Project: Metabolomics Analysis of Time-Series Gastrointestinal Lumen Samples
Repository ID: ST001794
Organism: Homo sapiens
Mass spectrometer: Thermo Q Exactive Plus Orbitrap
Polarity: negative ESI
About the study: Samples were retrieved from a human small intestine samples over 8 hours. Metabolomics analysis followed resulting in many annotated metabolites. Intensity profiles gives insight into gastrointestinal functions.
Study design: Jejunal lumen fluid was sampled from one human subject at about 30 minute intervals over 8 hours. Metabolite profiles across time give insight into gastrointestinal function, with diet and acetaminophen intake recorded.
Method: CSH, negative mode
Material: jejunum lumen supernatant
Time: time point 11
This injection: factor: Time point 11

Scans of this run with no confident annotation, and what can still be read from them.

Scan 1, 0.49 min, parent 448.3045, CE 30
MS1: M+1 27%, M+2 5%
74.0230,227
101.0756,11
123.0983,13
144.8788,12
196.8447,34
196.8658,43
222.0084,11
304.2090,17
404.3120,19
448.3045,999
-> Ion formula probably C26H42NO5-. May be an in-source fragment.

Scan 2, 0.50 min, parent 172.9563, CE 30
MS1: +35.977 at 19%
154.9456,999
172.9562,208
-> Ion formula probably C7H3Cl2O-. May be an in-source fragment.

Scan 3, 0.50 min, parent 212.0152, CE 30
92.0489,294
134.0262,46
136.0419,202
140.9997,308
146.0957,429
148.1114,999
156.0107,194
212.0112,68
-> Unassigned. The spectrum may be mixed.

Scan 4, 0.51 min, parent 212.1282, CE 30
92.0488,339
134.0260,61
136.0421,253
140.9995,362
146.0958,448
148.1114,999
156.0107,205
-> Losses from the precursor: CH2O2 + H2O to 148.1114. The spectrum may be mixed.

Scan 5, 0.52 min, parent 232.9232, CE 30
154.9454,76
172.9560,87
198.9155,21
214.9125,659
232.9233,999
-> Likely inorganic or metal-containing ion.

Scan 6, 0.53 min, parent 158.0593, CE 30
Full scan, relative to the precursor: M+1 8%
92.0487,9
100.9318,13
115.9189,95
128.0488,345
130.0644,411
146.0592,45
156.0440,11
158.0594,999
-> Losses from the precursor: CO to 130.0644, CH2O to 128.0488.

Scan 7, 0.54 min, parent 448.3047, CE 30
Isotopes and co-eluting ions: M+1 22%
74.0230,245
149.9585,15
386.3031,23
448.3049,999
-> Composition C26H42NO5-; not identified further. May be an in-source fragment.

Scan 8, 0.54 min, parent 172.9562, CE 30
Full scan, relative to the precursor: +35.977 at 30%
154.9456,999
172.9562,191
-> Ion formula probably C7H3Cl2O-. May be an in-source fragment.

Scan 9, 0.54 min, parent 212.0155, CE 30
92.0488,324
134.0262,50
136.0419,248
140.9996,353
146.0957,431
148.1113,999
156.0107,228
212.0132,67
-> Unknown. The spectrum may be mixed.

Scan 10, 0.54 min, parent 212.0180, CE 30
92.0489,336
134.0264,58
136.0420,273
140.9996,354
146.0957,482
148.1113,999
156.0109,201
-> Unknown. The spectrum may be mixed.

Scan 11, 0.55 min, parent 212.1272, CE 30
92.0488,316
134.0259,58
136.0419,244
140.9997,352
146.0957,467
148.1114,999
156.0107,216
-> Losses from the precursor: CH2O2 + H2O to 148.1114. The spectrum may be mixed.

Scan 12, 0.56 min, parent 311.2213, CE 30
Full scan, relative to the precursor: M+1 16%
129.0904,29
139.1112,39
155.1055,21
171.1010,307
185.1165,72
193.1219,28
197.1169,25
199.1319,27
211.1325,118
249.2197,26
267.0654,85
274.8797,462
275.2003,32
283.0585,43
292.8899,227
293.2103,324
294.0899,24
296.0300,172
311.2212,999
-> Likely formula C18H32O4 ([M-H]-, ion C18H31O4-).

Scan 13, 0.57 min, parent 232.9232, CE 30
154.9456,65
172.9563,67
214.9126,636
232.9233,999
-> Likely inorganic or metal-containing ion.

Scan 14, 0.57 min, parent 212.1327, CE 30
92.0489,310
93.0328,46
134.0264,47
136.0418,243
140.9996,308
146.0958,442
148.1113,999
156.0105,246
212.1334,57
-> No annotation. The spectrum may be mixed.

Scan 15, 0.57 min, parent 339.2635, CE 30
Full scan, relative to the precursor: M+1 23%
196.1694,51 "C12H22NO-"
196.7816,61
196.8039,22
214.1795,999 "C12H24NO2-"
240.1590,382 "C13H22NO3-"
256.9011,22
339.2632,481 "C19H35N2O3- precursor"
-> Likely CUDA (internal standard), O=C(O)CCCCCCCCCCCNC(=O)NC1CCCCC1 or a close isomer (C19H36N2O3, [M-H]-).
Candidates for C19H36N2O3 [M-H]-, with the chance of each: CUDA (internal standard), O=C(O)CCCCCCCCCCCNC(=O)NC1CCCCC1 (0.75) | other (0.25)
